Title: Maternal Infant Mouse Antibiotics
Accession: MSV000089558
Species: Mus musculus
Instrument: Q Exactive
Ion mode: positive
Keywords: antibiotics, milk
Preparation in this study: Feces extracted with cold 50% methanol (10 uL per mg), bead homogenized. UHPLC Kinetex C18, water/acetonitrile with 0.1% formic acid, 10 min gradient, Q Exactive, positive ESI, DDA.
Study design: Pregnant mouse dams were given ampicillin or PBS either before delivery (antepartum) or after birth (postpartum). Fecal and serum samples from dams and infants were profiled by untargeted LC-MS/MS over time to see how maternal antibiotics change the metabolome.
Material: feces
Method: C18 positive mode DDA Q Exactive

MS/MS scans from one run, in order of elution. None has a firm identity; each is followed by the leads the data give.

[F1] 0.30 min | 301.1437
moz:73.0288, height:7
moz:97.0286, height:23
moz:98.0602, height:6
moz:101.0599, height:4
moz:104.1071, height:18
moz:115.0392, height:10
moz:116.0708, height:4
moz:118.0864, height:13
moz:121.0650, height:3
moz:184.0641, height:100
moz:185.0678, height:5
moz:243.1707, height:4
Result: Small ions: 118.0864 C5H12NO2+, 115.0392 C5H7O3+, 104.1071 C5H14NO+, 98.0602 C5H8NO+, 97.0286 C5H5O2+, 73.0288 C3H5O2+.

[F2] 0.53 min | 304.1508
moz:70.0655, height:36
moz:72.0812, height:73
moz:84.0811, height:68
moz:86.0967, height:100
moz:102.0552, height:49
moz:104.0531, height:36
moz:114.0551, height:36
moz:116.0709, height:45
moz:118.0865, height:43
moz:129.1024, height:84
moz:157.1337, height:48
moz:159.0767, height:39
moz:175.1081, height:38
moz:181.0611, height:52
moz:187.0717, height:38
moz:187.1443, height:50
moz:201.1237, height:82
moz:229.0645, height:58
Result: Ion formula probably C12H22N3O6+. Confidence 0.80.
Annotated peaks: 70.0655: C4H8N+; 72.0812: C4H10N+; 84.0811: C5H10N+; 86.0967: C5H12N+; 102.0552: C4H8NO2+; 114.0551: C5H8NO2+; 116.0709: C5H10NO2+; 118.0865: C5H12NO2+; 129.1024: C6H13N2O+; 157.1337: C8H17N2O+; 159.0767: C6H11N2O3+; 175.1081: C7H15N2O3+; 187.0717: C7H11N2O4+; 187.1443: C9H19N2O2+; 201.1237: C9H17N2O3+
Possible structures for C12H21N3O6 [M+H]+ (probability): Glu-Gly-Val, CC(C)C(NC(=O)CNC(=O)C(N)CCC(=O)O)C(=O)O (7%); Glu-Val-Gly, CC(C)C(NC(=O)C(N)CCC(=O)O)C(=O)NCC(=O)O (5%); Gly-Glu-Val, CC(C)C(NC(=O)C(CCC(=O)O)NC(=O)CN)C(=O)O (3%); something else (85%)

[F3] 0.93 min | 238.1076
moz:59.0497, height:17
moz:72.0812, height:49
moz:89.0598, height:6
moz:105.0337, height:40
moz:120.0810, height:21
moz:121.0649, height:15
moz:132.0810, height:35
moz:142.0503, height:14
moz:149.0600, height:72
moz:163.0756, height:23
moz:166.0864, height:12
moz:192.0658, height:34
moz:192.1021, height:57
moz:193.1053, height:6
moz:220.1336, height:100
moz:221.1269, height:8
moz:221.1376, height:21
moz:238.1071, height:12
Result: Likely formula C12H15NO4 ([M+H]+, ion C12H16NO4+). Likely class: Carboxylic acids and derivatives. Confidence 0.97.
Annotated peaks: 59.0497: C3H7O+; 72.0812: C4H10N+; 89.0598: C4H9O2+; 105.0337: C7H5O+; 120.0810: C8H10N+; 121.0649: C8H9O+; 132.0810: C9H10N+; 142.0503: C6H8NO3+; 149.0600: C9H9O2+; 163.0756: C10H11O2+; 166.0864: C9H12NO2+; 192.0658: C10H10NO3+; 192.1021: C11H14NO2+; 238.1071: C12H16NO4+ precursor

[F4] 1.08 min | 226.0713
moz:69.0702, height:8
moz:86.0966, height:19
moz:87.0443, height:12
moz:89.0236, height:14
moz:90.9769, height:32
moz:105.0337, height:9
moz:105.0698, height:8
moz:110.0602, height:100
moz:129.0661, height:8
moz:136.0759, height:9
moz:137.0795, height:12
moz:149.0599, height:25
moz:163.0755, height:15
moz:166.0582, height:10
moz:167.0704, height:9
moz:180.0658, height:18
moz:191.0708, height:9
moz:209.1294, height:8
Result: Ion formula probably C10H12NO5+. Confidence 0.89.
Annotated peaks: 69.0702: C5H9+; 87.0443: C4H7O2+; 89.0236: C3H5O3+; 105.0337: C7H5O+; 105.0698: C8H9+; 110.0602: C6H8NO+; 136.0759: C8H10NO+; 149.0599: C9H9O2+; 167.0704: C9H11O3+; 180.0658: C9H10NO3+

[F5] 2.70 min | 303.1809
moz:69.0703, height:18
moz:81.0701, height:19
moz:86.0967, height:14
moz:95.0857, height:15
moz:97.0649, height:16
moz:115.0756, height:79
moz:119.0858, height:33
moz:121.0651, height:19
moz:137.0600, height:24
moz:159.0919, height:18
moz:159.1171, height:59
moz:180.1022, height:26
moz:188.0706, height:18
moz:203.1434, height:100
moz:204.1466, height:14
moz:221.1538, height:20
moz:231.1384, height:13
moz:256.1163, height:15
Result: Small ions: 159.0919 C10H11N2+, 115.0756 C6H11O2+, 97.0649 C6H9O+, 95.0857 C7H11+, 86.0967 C5H12N+, 81.0701 C6H9+, 69.0703 C5H9+.

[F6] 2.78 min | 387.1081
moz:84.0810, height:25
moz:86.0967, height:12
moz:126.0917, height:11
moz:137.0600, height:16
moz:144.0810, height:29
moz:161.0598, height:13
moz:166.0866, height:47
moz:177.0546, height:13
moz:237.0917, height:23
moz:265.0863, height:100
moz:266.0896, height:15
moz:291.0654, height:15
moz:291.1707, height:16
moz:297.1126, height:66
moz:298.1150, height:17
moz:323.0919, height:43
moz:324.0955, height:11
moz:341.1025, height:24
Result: Mass differences fit CH2O2 to 341.1025, CH2O2 + H2O to 323.0919. Small ions: 166.0866 C9H12NO2+, 144.0810 C10H10N+, 137.0600 C8H9O2+, 126.0917 C7H12NO+, 86.0967 C5H12N+, 84.0810 C5H10N+.

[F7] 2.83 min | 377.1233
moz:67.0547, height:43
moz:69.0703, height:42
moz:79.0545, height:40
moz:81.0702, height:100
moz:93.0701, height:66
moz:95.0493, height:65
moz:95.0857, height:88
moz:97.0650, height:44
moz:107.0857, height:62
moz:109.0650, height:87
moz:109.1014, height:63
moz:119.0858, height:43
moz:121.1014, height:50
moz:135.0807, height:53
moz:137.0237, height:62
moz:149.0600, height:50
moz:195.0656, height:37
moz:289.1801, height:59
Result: Small ions: 135.0807 C9H11O+, 119.0858 C9H11+, 109.1014 C8H13+, 109.0650 C7H9O+, 107.0857 C8H11+, 97.0650 C6H9O+, 95.0857 C7H11+, 95.0493 C6H7O+, 93.0701 C7H9+, 81.0702 C6H9+, 79.0545 C6H7+, 69.0703 C5H9+, 67.0547 C5H7+.

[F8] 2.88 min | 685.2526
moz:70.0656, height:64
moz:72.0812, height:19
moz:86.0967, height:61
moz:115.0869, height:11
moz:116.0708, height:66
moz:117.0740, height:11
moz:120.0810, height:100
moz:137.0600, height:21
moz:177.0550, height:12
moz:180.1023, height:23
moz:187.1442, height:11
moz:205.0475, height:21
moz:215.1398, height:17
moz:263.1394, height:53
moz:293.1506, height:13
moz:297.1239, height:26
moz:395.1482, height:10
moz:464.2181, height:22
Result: Small ions: 137.0600 C8H9O2+, 120.0810 C8H10N+, 116.0708 C5H10NO2+, 115.0869 C5H11N2O+, 86.0967 C5H12N+, 72.0812 C4H10N+, 70.0656 C4H8N+.

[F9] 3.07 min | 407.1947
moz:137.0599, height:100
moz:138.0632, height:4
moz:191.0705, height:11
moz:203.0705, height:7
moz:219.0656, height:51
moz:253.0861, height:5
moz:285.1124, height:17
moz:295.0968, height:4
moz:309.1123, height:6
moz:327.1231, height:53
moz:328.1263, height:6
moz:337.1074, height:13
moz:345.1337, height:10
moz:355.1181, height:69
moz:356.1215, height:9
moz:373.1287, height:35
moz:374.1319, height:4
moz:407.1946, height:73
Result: Likely formula C22H28N2O4 ([M+Na]+, ion C22H28N2NaO4+). Another ion of the same compound would help confirm this. Confidence 0.88.
Annotated peaks: 137.0599: C8H9O2+; 191.0705: C11H11O3+; 203.0705: C12H11O3+; 219.0656: C12H11O4+; 253.0861: C16H13O3+; 285.1124: C17H17O4+; 309.1123: C19H17O4+; 407.1946: C22H28N2NaO4+ precursor

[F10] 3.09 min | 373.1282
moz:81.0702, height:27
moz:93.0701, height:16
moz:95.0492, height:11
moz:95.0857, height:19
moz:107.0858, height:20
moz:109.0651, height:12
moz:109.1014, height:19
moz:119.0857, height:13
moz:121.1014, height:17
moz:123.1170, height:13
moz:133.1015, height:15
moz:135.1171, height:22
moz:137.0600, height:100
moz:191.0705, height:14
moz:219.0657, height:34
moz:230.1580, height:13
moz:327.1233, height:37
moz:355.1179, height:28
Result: Likely formula C20H20O7 ([M+H]+, ion C20H21O7+). Confidence 0.77.
Annotated peaks: 81.0702: C6H9+; 93.0701: C7H9+; 95.0492: C6H7O+; 95.0857: C7H11+; 107.0858: C8H11+; 109.0651: C7H9O+; 109.1014: C8H13+; 119.0857: C9H11+; 123.1170: C9H15+; 133.1015: C10H13+; 135.1171: C10H15+; 137.0600: C8H9O2+; 191.0705: C11H11O3+; 219.0657: C12H11O4+; 327.1233: C19H19O5+; 355.1179: C20H19O6+

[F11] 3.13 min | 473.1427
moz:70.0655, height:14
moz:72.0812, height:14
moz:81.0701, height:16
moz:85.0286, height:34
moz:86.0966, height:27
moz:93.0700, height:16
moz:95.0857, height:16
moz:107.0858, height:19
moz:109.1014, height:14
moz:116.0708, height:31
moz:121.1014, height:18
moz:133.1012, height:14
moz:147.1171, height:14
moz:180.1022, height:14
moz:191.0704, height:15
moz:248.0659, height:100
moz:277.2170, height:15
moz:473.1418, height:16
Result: Small ions: 147.1171 C11H15+, 133.1012 C10H13+, 116.0708 C5H10NO2+, 109.1014 C8H13+, 107.0858 C8H11+, 95.0857 C7H11+, 93.0700 C7H9+, 86.0966 C5H12N+, 85.0286 C4H5O2+, 81.0701 C6H9+, 72.0812 C4H10N+, 70.0655 C4H8N+.

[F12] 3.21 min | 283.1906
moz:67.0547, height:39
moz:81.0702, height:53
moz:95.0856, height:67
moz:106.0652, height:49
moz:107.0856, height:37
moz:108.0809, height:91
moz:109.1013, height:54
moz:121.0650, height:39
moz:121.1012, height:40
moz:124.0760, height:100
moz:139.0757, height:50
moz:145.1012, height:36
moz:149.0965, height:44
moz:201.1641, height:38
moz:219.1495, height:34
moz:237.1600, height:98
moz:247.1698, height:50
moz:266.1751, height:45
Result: Ion formula probably C16H27O4+. Confidence 0.82.
Annotated peaks: 67.0547: C5H7+; 81.0702: C6H9+; 95.0856: C7H11+; 107.0856: C8H11+; 109.1013: C8H13+; 121.0650: C8H9O+; 139.0757: C8H11O2+; 145.1012: C11H13+; 149.0965: C10H13O+; 201.1641: C15H21+; 247.1698: C16H23O2+

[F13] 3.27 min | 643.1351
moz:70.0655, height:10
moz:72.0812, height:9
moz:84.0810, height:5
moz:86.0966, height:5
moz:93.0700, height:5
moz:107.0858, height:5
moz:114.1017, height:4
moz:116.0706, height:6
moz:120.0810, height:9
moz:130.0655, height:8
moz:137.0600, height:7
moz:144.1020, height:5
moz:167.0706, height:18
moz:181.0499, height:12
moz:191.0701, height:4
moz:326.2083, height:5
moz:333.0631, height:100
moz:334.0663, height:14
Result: [2M+Na]+ of C12H14N4O4S; best candidate, uncertain: Sulfadimethoxine, COc1cc(NS(=O)(=O)c2ccc(N)cc2)nc(OC)n1. Another ion of the same compound would help confirm this. Confidence 0.58.
Annotated peaks: 70.0655: C4H8N+; 72.0812: C4H10N+; 84.0810: C5H10N+; 86.0966: C5H12N+; 93.0700: C7H9+; 107.0858: C8H11+; 116.0706: C5H10NO2+; 120.0810: C8H10N+; 130.0655: C9H8N+; 144.1020: C7H14NO2+; 191.0701: C11H11O3+

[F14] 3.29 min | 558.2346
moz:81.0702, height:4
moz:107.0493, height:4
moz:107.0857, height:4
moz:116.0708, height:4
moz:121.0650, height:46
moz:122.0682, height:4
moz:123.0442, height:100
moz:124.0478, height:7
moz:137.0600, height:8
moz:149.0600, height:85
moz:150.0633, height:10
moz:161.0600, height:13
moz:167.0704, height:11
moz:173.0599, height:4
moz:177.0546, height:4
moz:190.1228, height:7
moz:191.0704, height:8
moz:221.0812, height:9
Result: Tentative formulas, best first: C29H36NO10+ (score 0.79, explains 89%). If C29H36NO10+: peaks explained: 221.0812 C12H13O4+, 191.0704 C11H11O3+, 190.1228 C12H16NO+, 167.0704 C9H11O3+, 161.0600 C10H9O2+, 149.0600 C9H9O2+, 137.0600 C8H9O2+, 123.0442 C7H7O2+, 121.0650 C8H9O+, 107.0857 C8H11+, 107.0493 C7H7O+.

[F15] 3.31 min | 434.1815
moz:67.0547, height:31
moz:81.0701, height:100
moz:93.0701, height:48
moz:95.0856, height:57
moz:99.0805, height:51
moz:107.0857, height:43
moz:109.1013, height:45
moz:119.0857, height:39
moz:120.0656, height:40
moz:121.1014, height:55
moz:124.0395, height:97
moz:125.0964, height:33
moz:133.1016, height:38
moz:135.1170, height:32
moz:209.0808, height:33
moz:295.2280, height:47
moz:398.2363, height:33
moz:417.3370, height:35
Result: Tentative formulas, best first: C22H28NO8+ (score 0.65, explains 82%). If C22H28NO8+: peaks explained: 209.0808 C11H13O4+, 135.1170 C10H15+, 133.1016 C10H13+, 125.0964 C8H13O+, 119.0857 C9H11+, 109.1013 C8H13+, 107.0857 C8H11+, 99.0805 C6H11O+, 95.0856 C7H11+, 93.0701 C7H9+, 81.0701 C6H9+, 67.0547 C5H7+.

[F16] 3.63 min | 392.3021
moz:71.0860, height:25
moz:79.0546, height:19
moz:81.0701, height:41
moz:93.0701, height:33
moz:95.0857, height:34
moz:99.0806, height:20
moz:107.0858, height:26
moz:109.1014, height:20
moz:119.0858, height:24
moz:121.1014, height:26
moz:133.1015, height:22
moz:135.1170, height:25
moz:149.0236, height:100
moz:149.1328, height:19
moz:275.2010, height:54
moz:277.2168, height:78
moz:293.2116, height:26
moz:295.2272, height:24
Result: Small ions: 149.1328 C11H17+, 135.1170 C10H15+, 133.1015 C10H13+, 119.0858 C9H11+, 109.1014 C8H13+, 107.0858 C8H11+, 99.0806 C6H11O+, 95.0857 C7H11+, 93.0701 C7H9+, 81.0701 C6H9+, 79.0546 C6H7+, 71.0860 C5H11+.

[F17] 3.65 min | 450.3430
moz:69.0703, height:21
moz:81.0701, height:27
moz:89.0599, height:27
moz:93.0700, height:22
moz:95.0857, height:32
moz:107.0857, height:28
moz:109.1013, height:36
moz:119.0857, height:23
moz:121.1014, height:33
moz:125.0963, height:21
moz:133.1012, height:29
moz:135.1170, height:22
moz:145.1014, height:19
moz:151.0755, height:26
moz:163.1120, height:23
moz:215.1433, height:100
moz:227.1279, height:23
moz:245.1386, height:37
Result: Tentative formulas, best first: C23H48NO7+ (score 0.84, explains 100%). If C23H48NO7+: assigned ions: 245.1386 C12H21O5+, 227.1279 C12H19O4+, 215.1433 C15H19O+, 163.1120 C11H15O+, 151.0755 C9H11O2+, 145.1014 C11H13+, 135.1170 C10H15+, 133.1012 C10H13+, 125.0963 C8H13O+, 119.0857 C9H11+, 109.1013 C8H13+, 107.0857 C8H11+, 95.0857 C7H11+, 93.0700 C7H9+, 89.0599 C4H9O2+, 81.0701 C6H9+, 69.0703 C5H9+.

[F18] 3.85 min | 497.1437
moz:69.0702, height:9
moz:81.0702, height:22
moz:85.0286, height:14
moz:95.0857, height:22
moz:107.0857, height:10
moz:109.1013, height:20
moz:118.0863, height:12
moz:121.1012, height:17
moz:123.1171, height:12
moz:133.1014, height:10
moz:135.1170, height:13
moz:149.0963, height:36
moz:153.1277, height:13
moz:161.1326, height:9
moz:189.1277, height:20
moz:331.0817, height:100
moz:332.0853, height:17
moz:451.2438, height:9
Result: Small ions: 161.1326 C12H17+, 153.1277 C10H17O+, 149.0963 C10H13O+, 135.1170 C10H15+, 133.1014 C10H13+, 123.1171 C9H15+, 118.0863 C5H12NO2+, 109.1013 C8H13+, 107.0857 C8H11+, 95.0857 C7H11+, 85.0286 C4H5O2+, 81.0702 C6H9+, 69.0702 C5H9+.

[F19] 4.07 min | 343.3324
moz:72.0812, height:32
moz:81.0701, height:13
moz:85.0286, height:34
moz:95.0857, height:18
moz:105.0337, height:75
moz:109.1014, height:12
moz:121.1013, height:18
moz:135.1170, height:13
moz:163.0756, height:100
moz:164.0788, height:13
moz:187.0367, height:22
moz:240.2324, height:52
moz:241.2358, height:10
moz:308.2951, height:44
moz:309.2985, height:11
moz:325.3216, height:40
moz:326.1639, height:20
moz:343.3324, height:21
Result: Ion formula probably C20H43N2O2+. Confidence 0.80.
Annotated peaks: 72.0812: C4H10N+; 81.0701: C6H9+; 85.0286: C4H5O2+; 95.0857: C7H11+; 109.1014: C8H13+; 135.1170: C10H15+; 240.2324: C15H30NO+; 308.2951: C20H38NO+; 325.3216: C20H41N2O+; 343.3324: C20H43N2O2+ precursor

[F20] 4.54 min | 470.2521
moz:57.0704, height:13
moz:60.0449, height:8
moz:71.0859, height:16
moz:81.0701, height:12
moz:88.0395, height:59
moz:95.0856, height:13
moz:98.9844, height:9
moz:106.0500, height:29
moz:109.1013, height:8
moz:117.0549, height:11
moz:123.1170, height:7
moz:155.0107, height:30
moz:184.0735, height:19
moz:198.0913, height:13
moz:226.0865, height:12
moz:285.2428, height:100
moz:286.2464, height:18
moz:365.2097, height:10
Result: A weak lead: LPS 14:0, C20H40NO9P, [M+H]+. Confidence 0.57.
Annotated peaks: 57.0704: C4H9+; 60.0449: C2H6NO+; 71.0859: C5H11+; 81.0701: C6H9+; 88.0395: C3H6NO2+; 95.0856: C7H11+; 98.9844: H4O4P+; 106.0500: C3H8NO3+; 109.1013: C8H13+; 117.0549: C5H9O3+; 123.1170: C9H15+; 155.0107: C3H8O5P+; 184.0735: C5H15NO4P+; 198.0913: C13H12NO+; 226.0865: C14H12NO2+; 285.2428: C17H33O3+; 365.2097: C17H34O6P+

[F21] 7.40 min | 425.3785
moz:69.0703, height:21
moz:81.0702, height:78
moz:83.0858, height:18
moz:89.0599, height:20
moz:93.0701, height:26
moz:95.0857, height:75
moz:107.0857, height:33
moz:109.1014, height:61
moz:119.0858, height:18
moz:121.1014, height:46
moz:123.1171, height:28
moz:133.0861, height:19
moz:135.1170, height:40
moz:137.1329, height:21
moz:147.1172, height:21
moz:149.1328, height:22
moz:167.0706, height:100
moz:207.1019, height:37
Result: Ion formula C30H49O+; adduct and structure open. Confidence 1.00.
Annotated peaks: 69.0703: C5H9+; 81.0702: C6H9+; 83.0858: C6H11+; 93.0701: C7H9+; 95.0857: C7H11+; 107.0857: C8H11+; 109.1014: C8H13+; 119.0858: C9H11+; 123.1171: C9H15+; 135.1170: C10H15+; 137.1329: C10H17+; 147.1172: C11H15+; 149.1328: C11H17+

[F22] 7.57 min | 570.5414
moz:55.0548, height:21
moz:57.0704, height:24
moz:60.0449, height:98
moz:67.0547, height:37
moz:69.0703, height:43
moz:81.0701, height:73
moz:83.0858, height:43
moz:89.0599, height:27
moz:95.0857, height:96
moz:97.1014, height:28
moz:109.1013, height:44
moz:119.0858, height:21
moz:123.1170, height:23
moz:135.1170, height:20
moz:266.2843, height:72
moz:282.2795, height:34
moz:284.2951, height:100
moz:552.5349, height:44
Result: Small ions: 135.1170 C10H15+, 123.1170 C9H15+, 119.0858 C9H11+, 109.1013 C8H13+, 97.1014 C7H13+, 95.0857 C7H11+, 89.0599 C4H9O2+, 83.0858 C6H11+, 81.0701 C6H9+, 69.0703 C5H9+, 67.0547 C5H7+, 60.0449 C2H6NO+, 57.0704 C4H9+, 55.0548 C4H7+.

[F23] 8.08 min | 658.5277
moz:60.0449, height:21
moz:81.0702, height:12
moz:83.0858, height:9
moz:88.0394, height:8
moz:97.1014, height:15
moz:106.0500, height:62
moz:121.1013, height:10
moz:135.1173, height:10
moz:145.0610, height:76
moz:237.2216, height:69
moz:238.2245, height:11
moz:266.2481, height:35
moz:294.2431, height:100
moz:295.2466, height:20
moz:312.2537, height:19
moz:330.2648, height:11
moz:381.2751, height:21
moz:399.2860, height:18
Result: Small ions: 145.0610 C5H9N2O3+, 135.1173 C10H15+, 106.0500 C3H8NO3+, 97.1014 C7H13+, 88.0394 C3H6NO2+, 83.0858 C6H11+, 81.0702 C6H9+, 60.0449 C2H6NO+. Tentative formulas, best first: C38H68N5O4+ (score 0.19, explains 87%).
